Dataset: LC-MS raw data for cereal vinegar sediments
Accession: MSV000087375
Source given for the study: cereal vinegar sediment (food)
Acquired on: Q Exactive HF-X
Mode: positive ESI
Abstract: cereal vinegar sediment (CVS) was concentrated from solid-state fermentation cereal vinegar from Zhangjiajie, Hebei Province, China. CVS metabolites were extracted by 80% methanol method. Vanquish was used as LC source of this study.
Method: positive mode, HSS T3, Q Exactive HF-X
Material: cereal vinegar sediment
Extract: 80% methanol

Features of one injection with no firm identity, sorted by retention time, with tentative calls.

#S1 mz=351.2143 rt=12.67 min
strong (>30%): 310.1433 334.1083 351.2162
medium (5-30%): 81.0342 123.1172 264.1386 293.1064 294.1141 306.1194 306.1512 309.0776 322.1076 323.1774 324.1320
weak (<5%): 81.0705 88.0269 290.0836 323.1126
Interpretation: Ion formula probably C18H32NaO5+. The call may need more than this one scan. Much of the strong signal is not assigned to this ion.

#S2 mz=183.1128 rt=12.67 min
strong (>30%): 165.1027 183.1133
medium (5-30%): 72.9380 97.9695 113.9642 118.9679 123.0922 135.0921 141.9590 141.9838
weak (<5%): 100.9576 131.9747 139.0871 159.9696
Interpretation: Ion formula probably C9H15N2O2+. Confidence 0.71.
Peak assignments: 123.0922 = C7H11N2+ loss of C2H4O2; 135.0921 = C8H11N2+ loss of CH4O2; 139.0871 = C7H11N2O+ loss of C2H4O; 165.1027 = C9H13N2O+ loss of H2O; 183.1133 = C9H15N2O2+ (precursor)

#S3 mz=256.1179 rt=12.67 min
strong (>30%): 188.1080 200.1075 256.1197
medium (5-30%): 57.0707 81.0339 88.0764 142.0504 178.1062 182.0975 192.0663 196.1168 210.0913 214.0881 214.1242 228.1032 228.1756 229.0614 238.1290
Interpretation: Ion formula probably C12H18NO5+. Another ion of the same compound would help confirm this.

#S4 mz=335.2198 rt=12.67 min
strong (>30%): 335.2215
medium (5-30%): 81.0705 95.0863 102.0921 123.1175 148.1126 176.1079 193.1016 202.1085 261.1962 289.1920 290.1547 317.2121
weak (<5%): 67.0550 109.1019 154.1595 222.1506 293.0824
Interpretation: Ion formula probably C18H32NaO4+. The call may need more than this one scan.

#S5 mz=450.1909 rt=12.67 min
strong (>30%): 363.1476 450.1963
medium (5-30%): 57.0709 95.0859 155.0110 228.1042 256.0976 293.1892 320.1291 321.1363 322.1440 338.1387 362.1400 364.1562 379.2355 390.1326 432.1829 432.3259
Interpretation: Mass differences fit H2O to 432.1829. Small ions: 95.0859 C7H11+. No formula scored well. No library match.

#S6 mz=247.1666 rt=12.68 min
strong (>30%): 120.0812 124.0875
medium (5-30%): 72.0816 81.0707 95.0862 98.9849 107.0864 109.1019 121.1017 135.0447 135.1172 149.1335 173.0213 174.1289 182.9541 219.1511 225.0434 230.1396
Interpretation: Ion formula probably C12H19N6+. The call may need more than this one scan. Confidence 0.68.
Peak assignments: 72.0816 = C4H10N+ loss of C8H9N5; 81.0707 = C6H9+ loss of C6H10N6; 95.0862 = C7H11+ loss of C5H8N6; 107.0864 = C8H11+ loss of C4H8N6; 109.1019 = C8H13+ loss of C4H6N6; 120.0812 = C8H10N+ loss of C4H9N5; 124.0875 = C6H10N3+ loss of C6H9N3

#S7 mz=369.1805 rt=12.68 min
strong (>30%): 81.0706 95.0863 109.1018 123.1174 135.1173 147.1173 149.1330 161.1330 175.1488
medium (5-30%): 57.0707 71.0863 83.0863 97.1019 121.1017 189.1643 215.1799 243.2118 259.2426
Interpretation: Formula candidates: C21H25N2O4+, score 0.79. If right, neutral C21H24N2O4, [M+H]+. If C21H25N2O4+: assigned ions: 189.1643 C14H21+, 175.1488 C13H19+, 161.1330 C12H17+, 149.1330 C11H17+, 147.1173 C11H15+, 135.1173 C10H15+, 123.1174 C9H15+, 121.1017 C9H13+, 109.1018 C8H13+, 97.1019 C7H13+, 95.0863 C7H11+, 83.0863 C6H11+, 81.0706 C6H9+, 71.0863 C5H11+, 57.0707 C4H9+. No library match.

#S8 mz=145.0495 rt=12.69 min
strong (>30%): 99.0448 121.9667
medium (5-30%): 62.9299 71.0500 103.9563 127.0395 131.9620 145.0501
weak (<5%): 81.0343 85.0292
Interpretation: Ion formula C6H9O4+; adduct and structure open. Much of the strong signal is not assigned to this ion.

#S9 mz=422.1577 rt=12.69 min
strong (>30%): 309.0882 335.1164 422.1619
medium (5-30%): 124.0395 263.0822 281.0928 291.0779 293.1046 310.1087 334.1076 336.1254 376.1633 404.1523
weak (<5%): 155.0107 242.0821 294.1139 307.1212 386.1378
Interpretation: Mass differences fit 2 H2O to 386.1378. Small ions: 124.0395 C6H6NO2+. No formula scored well. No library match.

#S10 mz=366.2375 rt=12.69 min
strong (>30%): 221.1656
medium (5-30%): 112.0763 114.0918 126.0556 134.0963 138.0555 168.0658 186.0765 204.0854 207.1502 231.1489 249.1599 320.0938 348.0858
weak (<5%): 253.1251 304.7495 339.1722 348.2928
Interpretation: Small ions: 138.0555 C7H8NO2+, 126.0556 C6H8NO2+, 114.0918 C6H12NO+, 112.0763 C6H10NO+. No formula scored well. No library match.

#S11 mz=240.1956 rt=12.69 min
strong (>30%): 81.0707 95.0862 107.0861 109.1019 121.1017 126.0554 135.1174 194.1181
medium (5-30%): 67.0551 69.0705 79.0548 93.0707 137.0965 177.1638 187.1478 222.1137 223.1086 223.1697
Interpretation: Ion formula probably C14H26NO2+. Confidence 0.82.
Peak assignments: 67.0551 = C5H7+ loss of C9H19NO2; 69.0705 = C5H9+ loss of C9H17NO2; 79.0548 = C6H7+ loss of C8H19NO2; 81.0707 = C6H9+ loss of C8H17NO2; 93.0707 = C7H9+ loss of C7H17NO2; 95.0862 = C7H11+ loss of C7H15NO2; 107.0861 = C8H11+ loss of C6H15NO2; 109.1019 = C8H13+ loss of C6H13NO2; 121.1017 = C9H13+ loss of C5H13NO2; 135.1174 = C10H15+ loss of C4H11NO2; 137.0965 = C9H13O+ loss of C5H13NO; 177.1638 = C13H21+ loss of CH5NO2; 223.1697 = C14H23O2+ loss of NH3

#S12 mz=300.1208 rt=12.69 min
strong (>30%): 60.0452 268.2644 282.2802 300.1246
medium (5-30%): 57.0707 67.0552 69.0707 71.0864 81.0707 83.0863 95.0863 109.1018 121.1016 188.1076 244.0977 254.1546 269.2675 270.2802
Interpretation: Small ions: 121.1016 C9H13+, 109.1018 C8H13+, 95.0863 C7H11+, 83.0863 C6H11+, 81.0707 C6H9+, 71.0864 C5H11+, 69.0707 C5H9+, 67.0552 C5H7+, 60.0452 C2H6NO+, 57.0707 C4H9+. No formula scored well. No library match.

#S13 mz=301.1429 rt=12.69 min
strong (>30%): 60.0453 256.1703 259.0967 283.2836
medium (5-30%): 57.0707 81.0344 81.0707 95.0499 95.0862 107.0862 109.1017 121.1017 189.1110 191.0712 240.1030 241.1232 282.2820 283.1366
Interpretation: Mass differences fit C3H6 to 259.0967, C2H4O2 to 241.1232. Small ions: 121.1017 C9H13+, 109.1017 C8H13+, 107.0862 C8H11+, 95.0862 C7H11+, 95.0499 C6H7O+, 81.0707 C6H9+, 81.0344 C5H5O+, 60.0453 C2H6NO+, 57.0707 C4H9+. No formula scored well. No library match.

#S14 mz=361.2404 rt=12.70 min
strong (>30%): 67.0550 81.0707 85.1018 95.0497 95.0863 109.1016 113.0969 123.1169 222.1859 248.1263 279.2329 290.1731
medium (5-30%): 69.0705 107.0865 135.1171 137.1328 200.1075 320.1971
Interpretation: Small ions: 137.1328 C10H17+, 135.1171 C10H15+, 123.1169 C9H15+, 113.0969 C7H13O+, 109.1016 C8H13+, 107.0865 C8H11+, 95.0863 C7H11+, 95.0497 C6H7O+, 85.1018 C6H13+, 81.0707 C6H9+, 69.0705 C5H9+, 67.0550 C5H7+. Formula candidates: C19H37O4S+, score 0.21. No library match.

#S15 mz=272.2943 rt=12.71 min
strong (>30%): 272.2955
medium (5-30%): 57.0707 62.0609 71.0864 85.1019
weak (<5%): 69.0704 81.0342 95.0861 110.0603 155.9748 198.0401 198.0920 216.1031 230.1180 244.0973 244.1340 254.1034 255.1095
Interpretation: Likely formula C17H37NO ([M+H]+, ion C17H38NO+). Confidence 0.80.
Peak assignments: 57.0707 = C4H9+; 62.0609 = C2H8NO+; 69.0704 = C5H9+; 71.0864 = C5H11+; 85.1019 = C6H13+ loss of C11H25NO; 95.0861 = C7H11+ loss of C10H27NO; 272.2955 = C17H38NO+ (precursor)

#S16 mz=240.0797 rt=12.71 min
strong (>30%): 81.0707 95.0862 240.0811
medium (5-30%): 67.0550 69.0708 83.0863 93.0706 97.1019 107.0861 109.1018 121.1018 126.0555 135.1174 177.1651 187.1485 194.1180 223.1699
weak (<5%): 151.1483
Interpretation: Small ions: 135.1174 C10H15+, 126.0555 C6H8NO2+, 121.1018 C9H13+, 109.1018 C8H13+, 107.0861 C8H11+, 97.1019 C7H13+, 95.0862 C7H11+, 93.0706 C7H9+, 83.0863 C6H11+, 81.0707 C6H9+, 69.0708 C5H9+, 67.0550 C5H7+. Formula candidates: C10H14N3O2S+, score 0.24. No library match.

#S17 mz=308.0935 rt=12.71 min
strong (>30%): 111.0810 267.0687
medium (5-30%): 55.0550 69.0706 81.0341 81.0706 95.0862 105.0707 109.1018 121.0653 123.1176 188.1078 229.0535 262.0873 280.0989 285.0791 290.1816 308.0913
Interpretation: Small ions: 121.0653 C8H9O+, 111.0810 C7H11O+, 105.0707 C8H9+, 95.0862 C7H11+, 81.0706 C6H9+, 81.0341 C5H5O+, 69.0706 C5H9+, 55.0550 C4H7+. No formula scored well. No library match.

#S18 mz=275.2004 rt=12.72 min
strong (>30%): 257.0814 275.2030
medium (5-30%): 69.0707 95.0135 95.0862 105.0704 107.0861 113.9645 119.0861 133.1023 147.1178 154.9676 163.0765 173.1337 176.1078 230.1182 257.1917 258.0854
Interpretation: Ion formula C18H27O2+; adduct and structure open.

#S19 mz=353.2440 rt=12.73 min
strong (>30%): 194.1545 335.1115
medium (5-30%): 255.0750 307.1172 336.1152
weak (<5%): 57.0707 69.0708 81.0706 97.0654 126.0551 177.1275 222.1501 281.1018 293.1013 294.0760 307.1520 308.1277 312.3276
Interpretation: Ion formula probably C19H33N2O4+. The call may need more than this one scan.

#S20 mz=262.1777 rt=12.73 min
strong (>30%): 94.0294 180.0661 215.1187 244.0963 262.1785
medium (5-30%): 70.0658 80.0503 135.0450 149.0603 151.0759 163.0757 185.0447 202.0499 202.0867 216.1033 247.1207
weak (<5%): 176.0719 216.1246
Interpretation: Ion formula probably C14H25NNaO2+. Another ion of the same compound would help confirm this.

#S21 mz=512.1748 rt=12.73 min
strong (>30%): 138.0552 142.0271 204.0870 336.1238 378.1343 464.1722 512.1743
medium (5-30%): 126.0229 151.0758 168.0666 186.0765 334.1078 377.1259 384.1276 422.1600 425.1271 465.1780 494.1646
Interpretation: Small ions: 168.0666 C8H10NO3+. Formula candidates: C27H30NO7S+, score 0.20. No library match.

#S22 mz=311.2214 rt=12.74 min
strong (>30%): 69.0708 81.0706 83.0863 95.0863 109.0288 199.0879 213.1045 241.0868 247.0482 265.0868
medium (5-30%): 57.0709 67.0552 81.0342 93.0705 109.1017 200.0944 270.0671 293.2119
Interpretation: Mass differences fit H2O to 293.2119. Small ions: 109.1017 C8H13+, 109.0288 C6H5O2+, 95.0863 C7H11+, 93.0705 C7H9+, 83.0863 C6H11+, 81.0706 C6H9+, 81.0342 C5H5O+, 69.0708 C5H9+, 67.0552 C5H7+. No formula scored well. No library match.

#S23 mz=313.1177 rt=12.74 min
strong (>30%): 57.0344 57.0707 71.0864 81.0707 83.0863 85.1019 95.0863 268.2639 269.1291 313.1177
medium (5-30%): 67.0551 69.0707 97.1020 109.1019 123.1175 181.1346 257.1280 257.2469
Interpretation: Mass differences fit CO2 to 269.1291. Small ions: 123.1175 C9H15+, 109.1019 C8H13+, 97.1020 C7H13+, 95.0863 C7H11+, 85.1019 C6H13+, 83.0863 C6H11+, 81.0707 C6H9+, 71.0864 C5H11+, 69.0707 C5H9+, 67.0551 C5H7+, 57.0707 C4H9+, 57.0344 C3H5O+. Formula candidates: C17H17N2O4+, score 0.40. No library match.

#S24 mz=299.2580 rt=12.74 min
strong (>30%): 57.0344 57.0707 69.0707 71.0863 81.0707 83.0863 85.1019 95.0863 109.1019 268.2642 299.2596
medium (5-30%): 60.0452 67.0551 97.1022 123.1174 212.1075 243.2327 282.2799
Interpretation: Tentatively the lipid MG 15:0 (C18H36O4, [M+H-H2O]+). Confidence 0.51.
Peak assignments: 57.0344 = C3H5O+; 57.0707 = C4H9+; 67.0551 = C5H7+; 69.0707 = C5H9+; 71.0863 = C5H11+; 81.0707 = C6H9+; 83.0863 = C6H11+; 85.1019 = C6H13+; 95.0863 = C7H11+; 97.1022 = C7H13+; 109.1019 = C8H13+ loss of C10H22O3; 123.1174 = C9H15+ loss of C9H20O3; 243.2327 = C15H31O2+ loss of C3H4O; 299.2596 = C18H35O3+ (precursor)

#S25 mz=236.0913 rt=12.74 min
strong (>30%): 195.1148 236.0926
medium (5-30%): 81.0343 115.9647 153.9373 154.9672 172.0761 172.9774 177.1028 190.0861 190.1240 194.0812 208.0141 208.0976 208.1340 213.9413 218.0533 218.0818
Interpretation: Ion formula probably C12H14NO4+.
